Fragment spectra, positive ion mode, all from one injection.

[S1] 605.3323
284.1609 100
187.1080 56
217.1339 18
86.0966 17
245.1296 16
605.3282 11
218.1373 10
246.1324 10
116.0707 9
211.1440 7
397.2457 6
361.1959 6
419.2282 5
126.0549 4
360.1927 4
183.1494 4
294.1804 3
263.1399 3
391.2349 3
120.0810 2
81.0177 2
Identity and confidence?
Low-mass fragments fit 116.0707 C5H10NO2+, 86.0966 C5H12N+. Often a marker: 86.0966 (leucine or isoleucine immonium); isomers are possible. tR 2.3 min.

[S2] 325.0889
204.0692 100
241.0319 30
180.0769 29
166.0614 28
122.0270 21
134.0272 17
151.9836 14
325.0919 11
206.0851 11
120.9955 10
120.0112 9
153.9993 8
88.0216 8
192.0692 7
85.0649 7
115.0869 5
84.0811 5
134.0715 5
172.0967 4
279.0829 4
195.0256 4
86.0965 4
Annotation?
Low-mass fragments fit 115.0869 C5H11N2O+, 85.0649 C5H9O+. Formula candidates: C11H21N2O5S2+, score 0.32. tR 0.8 min.

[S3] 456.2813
155.0817 100 C7H11N2O2+
127.0867 73 C6H11N2O+
86.0966 42 C5H12N+
268.1661 23 C13H22N3O3+
240.1708 22 C12H22N3O2+
456.2828 20 C21H38N5O6+ (precursor)
325.1867 15 C15H25N4O4+
285.1219 13 C13H19NO6+•
229.1557 12 C11H21N2O3+
183.1498 11 C10H19N2O+
212.0533 10
309.1068 9
250.1556 7 C13H20N3O2+
116.0710 6 C5H10NO2+
212.1038 5 C9H14N3O3+
428.1507 5
194.0942 5
297.1929 4 C14H25N4O3+
171.1130 4 C8H15N2O2+
438.2738 4
143.1171 4
410.2747 4
Best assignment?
[M+H]+ of C21H37N5O6; a weak lead is CCC(C)C(NC(=O)CNC(=O)C(CC(C)C)NC(=O)C1CCCN1C(=O)CN)C(=O)O or something close to it. Class: Polypeptides. tR 2.5 min.
Ranked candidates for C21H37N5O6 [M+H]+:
- 24% CCC(C)C(NC(=O)CNC(=O)C(CC(C)C)NC(=O)C1CCCN1C(=O)CN)C(=O)O
- 16% CC(C)CC(NC(=O)CNC(=O)C(CC(C)C)NC(=O)C1CCCN1C(=O)CN)C(=O)O
- 60% not listed

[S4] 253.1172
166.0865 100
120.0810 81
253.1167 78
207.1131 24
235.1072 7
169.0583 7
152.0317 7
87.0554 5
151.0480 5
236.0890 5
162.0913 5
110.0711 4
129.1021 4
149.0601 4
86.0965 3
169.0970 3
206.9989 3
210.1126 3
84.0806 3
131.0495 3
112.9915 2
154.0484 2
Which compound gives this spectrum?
Low-mass fragments fit 120.0810 C8H10N+, 87.0554 C3H7N2O+. Often a marker: 120.0810 (phenylalanine immonium); isomers are possible. tR 0.9 min.

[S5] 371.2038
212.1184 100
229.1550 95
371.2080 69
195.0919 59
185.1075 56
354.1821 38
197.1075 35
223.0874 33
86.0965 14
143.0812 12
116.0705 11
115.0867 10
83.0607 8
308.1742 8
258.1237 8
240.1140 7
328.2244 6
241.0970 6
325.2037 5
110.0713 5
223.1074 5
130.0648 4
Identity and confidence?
Low-mass fragments fit 143.0812 C6H11N2O2+, 116.0705 C5H10NO2+, 115.0867 C5H11N2O+, 110.0713 C5H8N3+, 86.0965 C5H12N+, 83.0607 C4H7N2+. Formula candidates: C15H27N6O5+, score 0.11. tR 2.6 min.

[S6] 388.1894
217.1339 100 C13H17N2O+
148.0758 79 C9H10NO+
116.0707 55 C5H10NO2+
128.0708 53 C6H10NO2+
89.0599 53
245.0958 52 C18H13O+
273.1230 51 C15H17N2O3+
104.0530 50
245.1286 48 C14H17N2O2+
133.0861 40
388.1916 30 C20H26N3O5+ (precursor)
84.0810 27 C5H10N+
86.0965 26 C5H12N+
116.0530 25
102.0551 21 C4H8NO2+
291.1340 20 C15H19N2O4+ (C5H7NO lost)
132.0658 17 C5H10NO3+
171.0765 16 C7H11N2O3+
371.2294 15
211.1078 11 C10H15N2O3+
177.1121 11
129.1021 10 C6H13N2O+
Best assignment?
Ion formula probably C20H26N3O5+. A better scan would help confirm this. tR 1.9 min.

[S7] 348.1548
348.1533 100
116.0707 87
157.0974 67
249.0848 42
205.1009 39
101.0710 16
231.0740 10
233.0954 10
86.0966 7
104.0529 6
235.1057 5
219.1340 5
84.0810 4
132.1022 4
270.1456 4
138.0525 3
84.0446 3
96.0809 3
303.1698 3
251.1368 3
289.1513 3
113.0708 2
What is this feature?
Low-mass fragments fit 157.0974 C7H13N2O2+, 116.0707 C5H10NO2+, 101.0710 C4H9N2O+, 86.0966 C5H12N+. tR 1.7 min.

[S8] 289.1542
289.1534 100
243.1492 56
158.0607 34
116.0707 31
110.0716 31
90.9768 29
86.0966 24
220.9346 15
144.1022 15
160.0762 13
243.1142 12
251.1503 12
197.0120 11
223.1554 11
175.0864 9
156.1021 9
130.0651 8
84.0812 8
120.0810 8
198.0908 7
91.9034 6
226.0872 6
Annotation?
Losses from the precursor: CH2O2 to 243.1492, C3H9NO2 to 198.0908. Low-mass fragments fit 156.1021 C8H14NO2+, 144.1022 C7H14NO2+, 130.0651 C9H8N+, 120.0810 C8H10N+, 116.0707 C5H10NO2+, 110.0716 C5H8N3+, 86.0966 C5H12N+, 84.0812 C5H10N+. Often a marker: 110.0716 (histidine immonium), 86.0966 (leucine or isoleucine immonium); isomers are possible. Formula candidates: C16H21N2O3+, score 0.45. tR 2.6 min.

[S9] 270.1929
270.1928 100 C12H24N5O2+ (precursor)
211.1444 80 C11H19N2O2+ (CH5N3 lost)
183.1494 23 C10H19N2O+ (C2H5N3O lost)
253.1662 14 C12H21N4O2+ (NH3 lost)
98.0602 5 C5H8NO+
210.1603 4 C11H20N3O+ (CH4N2O lost)
182.1656 3 C10H20N3+ (C2H4N2O2 lost)
166.1231 2
86.0965 2
225.1714 2
246.9842 2
Annotation?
[M+H]+ of C12H23N5O2; a weak lead is cyclo(L-Leu-Arg), CC(C)CC1NC(=O)C(CCCNC(=N)N)NC1=O or something close to it. Class: Carboxylic acids and derivatives. tR 0.7 min.
Ranked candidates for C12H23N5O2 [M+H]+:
- 36% cyclo(L-Leu-Arg), CC(C)CC1NC(=O)C(CCCNC(=N)N)NC1=O
- 8% CCC(C)C1NC(=O)C(CCCNC(=N)N)NC1=O (in silico)
- 56% not listed

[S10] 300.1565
211.1079 100 C10H15N2O3+ (C3H7NO2 lost)
169.0973 33 C8H13N2O2+
141.1023 32 C7H13N2O+
113.0347 10 C4H5N2O2+
85.0399 6 C3H5N2O+
113.1075 5 C6H13N2+
90.0551 5 C3H8NO2+
84.0811 5 C5H10N+
86.0966 4 C5H12N+
259.1155 4
300.1581 4 C13H22N3O5+ (precursor)
155.1183 3
116.0708 2
201.1237 2
What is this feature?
C13H22N3O5+; most likely C13H21N3O5 as [M+H]+. No structure assigned. Class: Carboxylic acids and derivatives. tR 1.7 min.

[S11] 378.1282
378.1278 100 C15H21N3NaO7+ (precursor)
231.0745 24 C10H12N2NaO3+
249.0849 24 C10H14N2NaO4+
120.0810 14 C8H10N+
166.0866 11 C9H12NO2+
235.1560 7 C14H21NO2+•
152.0570 5
332.1235 4 C14H19N3NaO5+ (CH2O2 lost)
95.0605 3 C5H7N2+
234.1245 3 C12H16N3O2+
360.1187 3
122.0713 3 C6H8N3+
195.1129 3 C10H15N2O2+
166.0727 3
360.1885 2
342.1722 2
229.1549 2
213.0879 2
152.0318 2 C5H7NNaO3+
263.1504 2
195.0769 1 C9H11N2O3+
170.0424 1 C5H9NNaO4+
What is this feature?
C15H21N3NaO7+; most likely C15H21N3O7 as [M+Na]+. No structure assigned. Another ion of the same compound would help confirm this. tR 0.6 min.

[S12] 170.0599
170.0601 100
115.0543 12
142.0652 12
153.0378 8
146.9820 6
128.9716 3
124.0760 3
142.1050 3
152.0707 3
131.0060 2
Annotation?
Ion formula C11H8NO+; adduct and structure open. tR 1.3 min.

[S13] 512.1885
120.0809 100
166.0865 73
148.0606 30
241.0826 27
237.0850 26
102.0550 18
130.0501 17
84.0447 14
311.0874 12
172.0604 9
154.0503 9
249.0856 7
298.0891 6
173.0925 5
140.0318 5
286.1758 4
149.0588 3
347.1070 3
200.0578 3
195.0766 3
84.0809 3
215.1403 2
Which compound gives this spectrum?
Low-mass fragments fit 173.0925 C7H13N2O3+, 154.0503 C7H8NO3+, 130.0501 C5H8NO3+, 120.0809 C8H10N+, 102.0550 C4H8NO2+, 84.0447 C4H6NO+. Often a marker: 120.0809 (phenylalanine immonium); isomers are possible. Formula candidates: C22H30N3O11+, score 0.09. tR 0.6 min.

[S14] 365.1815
110.0714 100 C5H8N3+
222.1241 68 C11H16N3O2+
301.0863 43
250.1183 38 C12H16N3O3+
365.1848 30 C17H25N4O5+ (precursor)
268.1296 29 C12H18N3O4+ (C5H7NO lost)
235.0871 28 C15H11N2O+
116.0705 25 C5H10NO2+
347.0700 22
319.0969 20
252.1037 10
251.1015 8
86.0963 6 C5H12N+
120.0807 5 C8H10N+
156.0772 5 C6H10N3O2+
129.1022 4 C6H13N2O+
296.3415 4
266.1056 4
194.1283 4
223.0833 3
226.1836 3
89.0168 3
What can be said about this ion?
C17H25N4O5+; most likely C17H24N4O5 as [M+H]+. No structure assigned. Class: Carboxylic acids and derivatives. tR 2.4 min.

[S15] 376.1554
116.0707 100 C5H10NO2+
233.1289 41 C13H17N2O2+
185.0922 32 C8H13N2O3+
167.0817 30 C8H11N2O2+
233.0959 23 C9H17N2O3S+
261.1238 18 C14H17N2O3+
86.0966 17 C5H12N+
88.0395 15 C3H6NO2+
136.0758 12 C8H10NO+
279.1327 10
132.1018 9 C6H14NO2+
201.1235 8 C9H17N2O3+
102.0552 7 C4H8NO2+
247.1302 7 C10H19N2O5+
261.0911 6 C10H17N2O4S+
84.0446 5 C4H6NO+
104.0528 4 C4H10NS+
227.0670 4 C9H11N2O5+
243.0809 4
112.0394 4
215.0843 3
140.0705 3
Best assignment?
C15H26N3O6S+; most likely C15H25N3O6S as [M+H]+. No structure assigned. A better scan would help confirm this. tR 1.8 min.
Ranked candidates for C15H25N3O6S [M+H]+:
- 41% Glu-Met-Pro, CSCCC(NC(=O)C(N)CCC(=O)O)C(=O)N1CCCC1C(=O)O
- 59% not listed

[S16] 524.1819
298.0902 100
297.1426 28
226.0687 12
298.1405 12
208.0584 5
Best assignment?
Not annotated. tR 0.6 min.

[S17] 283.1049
283.1056 100 C14H16N2NaO3+ (precursor)
170.0426 49
89.0599 36
133.0860 19
120.0807 16 C8H10N+
86.0965 7 C5H12N+
102.0550 6 C4H8NO2+
224.1266 5
84.0444 5 C4H6NO+
251.0803 5 C13H12N2NaO2+ (CH4O lost)
84.0810 4 C5H10N+
209.0929 4
237.1225 4
110.0717 4
124.0402 3 C6H6NO2+
Identity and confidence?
C14H16N2NaO3+; most likely C14H16N2O3 as [M+Na]+. No structure assigned. A better scan would help confirm this. tR 1.6 min.
Ranked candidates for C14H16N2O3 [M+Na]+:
- 25% cyclo(tyrosyl-prolyl), O=C1NC(Cc2ccc(O)cc2)C(=O)N2CCCC12
- 8% cyclo(Phe-4-Hyp), O=C1C(Cc2ccccc2)N=C(O)C2CC(O)CN12
- 67% not listed

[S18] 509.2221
509.2226 100 C21H34N4NaO9+ (precursor)
380.1786 24 C16H27N3NaO6+
86.0966 15 C5H12N+
283.1268 12 C11H20N2NaO5+
120.0808 11 C8H10N+
350.1690 7 C15H25N3NaO5+
491.2121 7 C21H32N4NaO8+ (H2O lost)
170.0427 6 C5H9NNaO4+
91.9056 6
235.1074 6 C12H15N2O3+
265.1181 6 C13H17N2O4+
285.2810 5
139.0058 5
130.0492 5 C5H8NO3+
237.1210 4 C10H18N2NaO3+
108.9461 4
154.0232 4 C3H5N3NaO3+
104.0324 4
356.2024 4 C13H30N3O8+
What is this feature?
C21H34N4NaO9+; most likely C21H34N4O9 as [M+Na]+. No structure assigned. Class: Polypeptides. A better scan would help confirm this. tR 2.0 min.

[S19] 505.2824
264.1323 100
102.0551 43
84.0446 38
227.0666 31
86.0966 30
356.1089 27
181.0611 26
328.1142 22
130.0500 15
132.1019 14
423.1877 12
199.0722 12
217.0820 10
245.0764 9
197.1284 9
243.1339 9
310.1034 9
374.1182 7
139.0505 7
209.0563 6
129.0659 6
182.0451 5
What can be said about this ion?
Low-mass fragments fit 139.0505 C6H7N2O2+, 132.1019 C6H14NO2+, 130.0500 C5H8NO3+, 129.0659 C5H9N2O2+, 102.0551 C4H8NO2+, 86.0966 C5H12N+, 84.0446 C4H6NO+. Often a marker: 86.0966 (leucine or isoleucine immonium), 84.0446 (glutamate or glutamine fragment); isomers are possible. tR 1.3 min.

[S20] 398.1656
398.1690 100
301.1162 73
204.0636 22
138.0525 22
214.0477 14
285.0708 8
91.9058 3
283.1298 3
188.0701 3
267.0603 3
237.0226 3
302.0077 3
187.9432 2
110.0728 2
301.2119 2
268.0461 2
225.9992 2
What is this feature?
Unknown. tR 1.3 min.

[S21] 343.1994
230.1139 100 C9H16N3O4+
213.0871 21 C9H13N2O4+
343.1982 18 C15H27N4O5+ (precursor)
133.0610 15 C4H9N2O3+
86.0967 15 C5H12N+
211.1082 14 C10H15N2O3+
129.1024 11 C6H13N2O+
211.1440 11 C11H19N2O2+
183.1494 9 C10H19N2O+
141.1025 8 C7H13N2O+
185.0924 6 C8H13N2O3+
84.0810 5 C5H10N+
116.0709 4 C5H10NO2+
87.0554 4
98.0602 3
244.1302 3
228.1710 3
326.1708 3
126.0550 2
What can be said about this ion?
[M+H]+ of C15H26N4O5; a weak lead is Ile-Pro-Asn, CCC(C)C(N)C(=O)N1CCCC1C(=O)NC(CC(N)=O)C(=O)O or something close to it. tR 0.6 min.
Ranked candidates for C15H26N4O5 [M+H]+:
- 6% Ile-Pro-Asn, CCC(C)C(N)C(=O)N1CCCC1C(=O)NC(CC(N)=O)C(=O)O
- 4% Leu-Pro-Asn, CC(C)CC(N)C(=O)N1CCCC1C(=O)NC(CC(N)=O)C(=O)O
- 90% not listed

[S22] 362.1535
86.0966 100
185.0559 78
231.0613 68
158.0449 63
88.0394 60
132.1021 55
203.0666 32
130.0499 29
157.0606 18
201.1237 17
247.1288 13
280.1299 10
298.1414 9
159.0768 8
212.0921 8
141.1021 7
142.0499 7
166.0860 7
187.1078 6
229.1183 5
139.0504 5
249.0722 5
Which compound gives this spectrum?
Low-mass fragments fit 159.0768 C6H11N2O3+, 157.0606 C6H9N2O3+, 142.0499 C6H8NO3+, 139.0504 C6H7N2O2+, 132.1021 C6H14NO2+, 130.0499 C5H8NO3+, 88.0394 C3H6NO2+, 86.0966 C5H12N+. Often a marker: 86.0966 (leucine or isoleucine immonium); isomers are possible. Formula candidates: C12H25N3NaO8+, score 0.32. tR 0.8 min.

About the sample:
Sample origin: Bacillus subtilis
MS platform: Q Exactive
Preparation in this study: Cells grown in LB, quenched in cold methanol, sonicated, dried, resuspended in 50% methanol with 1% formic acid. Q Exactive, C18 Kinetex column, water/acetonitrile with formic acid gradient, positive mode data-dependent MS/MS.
Data set: Bacillus-Fungus interaction IV
Repository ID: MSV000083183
